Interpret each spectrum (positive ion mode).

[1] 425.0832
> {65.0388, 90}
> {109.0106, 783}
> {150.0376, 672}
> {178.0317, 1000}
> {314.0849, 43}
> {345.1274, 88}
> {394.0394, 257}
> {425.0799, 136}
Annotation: Low-mass fragments fit 65.0388 C5H5+. No formula scored well. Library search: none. It comes off at 424 s.

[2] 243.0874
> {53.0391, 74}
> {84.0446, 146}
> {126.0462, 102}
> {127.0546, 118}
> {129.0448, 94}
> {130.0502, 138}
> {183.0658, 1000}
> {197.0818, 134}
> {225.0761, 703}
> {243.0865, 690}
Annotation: Low-mass fragments fit 129.0448 C8H5N2+, 84.0446 C4H6NO+. No formula scored well. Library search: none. It comes off at 429 s.

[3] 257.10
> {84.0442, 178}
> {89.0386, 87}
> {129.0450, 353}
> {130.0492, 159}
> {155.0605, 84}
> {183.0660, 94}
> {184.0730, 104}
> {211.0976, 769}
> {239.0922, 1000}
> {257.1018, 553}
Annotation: Low-mass fragments fit 129.0450 C8H5N2+, 89.0386 C7H5+, 84.0442 C4H6NO+. Often a marker: 84.0442 (glutamate or glutamine fragment); isomers are possible. No formula scored well. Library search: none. It comes off at 430 s.

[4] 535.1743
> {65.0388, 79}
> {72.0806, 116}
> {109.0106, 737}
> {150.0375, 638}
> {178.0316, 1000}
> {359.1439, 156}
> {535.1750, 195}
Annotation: Low-mass fragments fit 72.0806 C4H10N+, 65.0388 C5H5+. No formula scored well. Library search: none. It comes off at 430 s.

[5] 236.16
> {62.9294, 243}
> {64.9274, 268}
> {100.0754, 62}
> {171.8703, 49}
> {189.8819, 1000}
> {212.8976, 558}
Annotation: Reads as inorganic or metal-containing ion. It comes off at 431 s.

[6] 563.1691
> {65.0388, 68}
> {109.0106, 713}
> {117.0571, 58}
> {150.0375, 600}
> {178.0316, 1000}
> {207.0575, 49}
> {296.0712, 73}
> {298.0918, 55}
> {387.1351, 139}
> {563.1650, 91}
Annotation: Low-mass fragments fit 65.0388 C5H5+. No formula scored well. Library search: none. It comes off at 431 s.

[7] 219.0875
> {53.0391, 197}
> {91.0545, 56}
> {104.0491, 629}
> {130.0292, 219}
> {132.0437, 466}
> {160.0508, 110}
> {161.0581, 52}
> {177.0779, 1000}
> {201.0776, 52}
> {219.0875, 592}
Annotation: Low-mass fragments fit 104.0491 C7H6N+. No formula scored well. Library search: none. It comes off at 433 s.

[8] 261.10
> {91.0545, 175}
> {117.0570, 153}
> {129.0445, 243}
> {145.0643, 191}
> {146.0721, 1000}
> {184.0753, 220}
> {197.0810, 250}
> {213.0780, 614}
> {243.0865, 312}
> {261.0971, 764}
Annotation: Low-mass fragments fit 129.0445 C8H5N2+, 91.0545 C7H7+. Often a marker: 91.0545 (benzyl or tropylium); isomers are possible. No formula scored well. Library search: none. It comes off at 438 s.

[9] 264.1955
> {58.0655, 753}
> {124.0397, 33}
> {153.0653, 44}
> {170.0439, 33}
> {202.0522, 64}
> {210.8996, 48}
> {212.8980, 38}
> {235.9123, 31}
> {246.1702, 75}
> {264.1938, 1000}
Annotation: Low-mass fragments fit 58.0655 C3H8N+. No formula scored well. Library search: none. It comes off at 441 s.

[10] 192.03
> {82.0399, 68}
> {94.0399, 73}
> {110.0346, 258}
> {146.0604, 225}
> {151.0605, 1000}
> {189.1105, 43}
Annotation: Low-mass fragments fit 82.0399 C3H4N3+. No formula scored well. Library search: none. It comes off at 446 s.

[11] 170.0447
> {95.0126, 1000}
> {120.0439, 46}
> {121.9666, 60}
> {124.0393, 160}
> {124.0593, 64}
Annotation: Low-mass fragments fit 124.0393 C6H6NO2+, 95.0126 C5H3O2+. No formula scored well. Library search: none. It comes off at 451 s.

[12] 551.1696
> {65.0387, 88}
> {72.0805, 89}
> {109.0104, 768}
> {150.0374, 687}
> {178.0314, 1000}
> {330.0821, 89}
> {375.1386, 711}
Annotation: Low-mass fragments fit 72.0805 C4H10N+, 65.0387 C5H5+. No formula scored well. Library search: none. It comes off at 453 s.

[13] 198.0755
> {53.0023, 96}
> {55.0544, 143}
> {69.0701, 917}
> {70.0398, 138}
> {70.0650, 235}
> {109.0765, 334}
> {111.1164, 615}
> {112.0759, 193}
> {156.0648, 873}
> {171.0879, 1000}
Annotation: Low-mass fragments fit 112.0759 C6H10NO+, 70.0650 C4H8N+, 70.0398 C2H4N3+, 69.0701 C5H9+, 55.0544 C4H7+. Often a marker: 70.0650 (proline immonium); isomers are possible. No formula scored well. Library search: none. It comes off at 457 s.

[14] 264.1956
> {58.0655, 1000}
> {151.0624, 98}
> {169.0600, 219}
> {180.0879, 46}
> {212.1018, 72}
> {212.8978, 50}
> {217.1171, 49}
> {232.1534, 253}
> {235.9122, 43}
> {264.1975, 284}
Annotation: Low-mass fragments fit 58.0655 C3H8N+. No formula scored well. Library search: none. It comes off at 472 s.

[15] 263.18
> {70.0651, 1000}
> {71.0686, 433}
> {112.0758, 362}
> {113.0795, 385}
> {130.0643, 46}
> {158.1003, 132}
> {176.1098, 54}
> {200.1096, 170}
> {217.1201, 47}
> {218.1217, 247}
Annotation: Low-mass fragments fit 70.0651 C4H8N+. Often a marker: 70.0651 (proline immonium); isomers are possible. No formula scored well. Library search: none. It comes off at 490 s.

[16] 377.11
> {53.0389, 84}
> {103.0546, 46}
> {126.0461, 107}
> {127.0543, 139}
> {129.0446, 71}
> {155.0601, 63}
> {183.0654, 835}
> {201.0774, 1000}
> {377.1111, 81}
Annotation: Low-mass fragments fit 129.0446 C8H5N2+, 127.0543 C10H7+, 53.0389 C4H5+. No formula scored well. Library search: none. It comes off at 496 s.

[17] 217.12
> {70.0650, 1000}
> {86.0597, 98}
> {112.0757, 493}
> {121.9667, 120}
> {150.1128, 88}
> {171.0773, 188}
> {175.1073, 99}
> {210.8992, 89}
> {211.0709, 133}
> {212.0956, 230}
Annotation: Low-mass fragments fit 150.1128 C6H16NO3+, 112.0757 C6H10NO+, 70.0650 C4H8N+. Often a marker: 70.0650 (proline immonium); isomers are possible. No formula scored well. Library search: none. It comes off at 506 s.

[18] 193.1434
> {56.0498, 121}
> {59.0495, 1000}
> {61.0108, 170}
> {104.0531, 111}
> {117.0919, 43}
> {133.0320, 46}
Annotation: Low-mass fragments fit 59.0495 C3H7O+, 56.0498 C3H6N+. No formula scored well. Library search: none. It comes off at 506 s.

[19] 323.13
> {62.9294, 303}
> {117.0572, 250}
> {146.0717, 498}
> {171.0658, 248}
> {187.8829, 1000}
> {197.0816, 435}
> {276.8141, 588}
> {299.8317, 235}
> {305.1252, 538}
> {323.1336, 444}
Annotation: Low-mass fragments fit 146.0717 C8H8N3+. No formula scored well. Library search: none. It comes off at 519 s.

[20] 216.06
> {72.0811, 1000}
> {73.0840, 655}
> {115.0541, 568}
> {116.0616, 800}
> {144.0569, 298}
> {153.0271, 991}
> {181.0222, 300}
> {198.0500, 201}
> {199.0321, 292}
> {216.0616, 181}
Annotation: Low-mass fragments fit 115.0541 C9H7+. No formula scored well. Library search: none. It comes off at 528 s.

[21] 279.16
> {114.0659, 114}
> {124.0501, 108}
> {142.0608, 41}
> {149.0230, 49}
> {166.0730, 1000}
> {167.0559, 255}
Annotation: Low-mass fragments fit 114.0659 C4H8N3O+. No formula scored well. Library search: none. It comes off at 529 s.

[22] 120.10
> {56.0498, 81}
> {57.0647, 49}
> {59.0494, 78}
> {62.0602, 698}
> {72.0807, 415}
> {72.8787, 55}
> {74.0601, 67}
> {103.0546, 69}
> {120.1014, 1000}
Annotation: Low-mass fragments fit 74.0601 C3H8NO+, 72.0807 C4H10N+, 62.0602 C2H8NO+. No formula scored well. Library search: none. It comes off at 538 s.

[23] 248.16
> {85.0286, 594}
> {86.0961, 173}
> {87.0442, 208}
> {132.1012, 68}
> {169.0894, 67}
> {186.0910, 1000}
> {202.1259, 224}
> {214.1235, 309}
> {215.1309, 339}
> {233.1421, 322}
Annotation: Low-mass fragments fit 87.0442 C4H7O2+, 86.0961 C5H12N+, 85.0286 C4H5O2+. Often a marker: 86.0961 (leucine or isoleucine immonium); isomers are possible. No formula scored well. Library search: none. It comes off at 598 s.

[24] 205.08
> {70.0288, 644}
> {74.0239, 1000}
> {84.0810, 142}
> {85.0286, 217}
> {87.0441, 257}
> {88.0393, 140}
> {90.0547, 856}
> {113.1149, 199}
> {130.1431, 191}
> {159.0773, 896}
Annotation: Low-mass fragments fit 90.0547 C3H8NO2+, 88.0393 C3H6NO2+, 87.0441 C4H7O2+, 70.0288 C3H4NO+. No formula scored well. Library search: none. It comes off at 718 s.

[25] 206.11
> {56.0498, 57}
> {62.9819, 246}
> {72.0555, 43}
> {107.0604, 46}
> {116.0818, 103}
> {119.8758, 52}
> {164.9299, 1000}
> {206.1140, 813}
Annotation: No formula scored well. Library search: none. It comes off at 774 s.

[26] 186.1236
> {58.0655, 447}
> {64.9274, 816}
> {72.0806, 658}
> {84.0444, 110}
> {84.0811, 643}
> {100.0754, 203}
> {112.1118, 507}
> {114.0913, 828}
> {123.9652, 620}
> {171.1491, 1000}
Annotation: Low-mass fragments fit 114.0913 C6H12NO+, 112.1118 C7H14N+, 100.0754 C5H10NO+, 84.0811 C5H10N+, 84.0444 C4H6NO+, 72.0806 C4H10N+, 58.0655 C3H8N+. Often a marker: 84.0811 (lysine or pipecolate immonium); isomers are possible. No formula scored well. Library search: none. It comes off at 834 s.

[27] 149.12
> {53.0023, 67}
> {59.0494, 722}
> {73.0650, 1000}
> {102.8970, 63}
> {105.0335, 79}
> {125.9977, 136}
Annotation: No formula scored well. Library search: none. It comes off at 1206 s.

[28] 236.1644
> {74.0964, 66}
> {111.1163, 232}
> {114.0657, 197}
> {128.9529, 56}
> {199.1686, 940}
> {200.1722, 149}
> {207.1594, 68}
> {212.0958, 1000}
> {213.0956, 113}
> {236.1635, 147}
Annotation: Low-mass fragments fit 74.0964 C4H12N+. No formula scored well. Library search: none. It comes off at 1216 s.

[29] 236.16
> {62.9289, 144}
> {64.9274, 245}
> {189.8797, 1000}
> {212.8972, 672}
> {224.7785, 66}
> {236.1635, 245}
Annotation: Reads as inorganic or metal-containing ion. It comes off at 1371 s.

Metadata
Species: Homo sapiens
Mass spectrometer: Q Exactive
Extract: chloroform/methanol/water (1:3:1)
Clinical group: resistant hypertension patients
Method: pHILIC, Q Exactive, positive mode MS/MS
Material: urine
Smoking: ExSmoker
Title: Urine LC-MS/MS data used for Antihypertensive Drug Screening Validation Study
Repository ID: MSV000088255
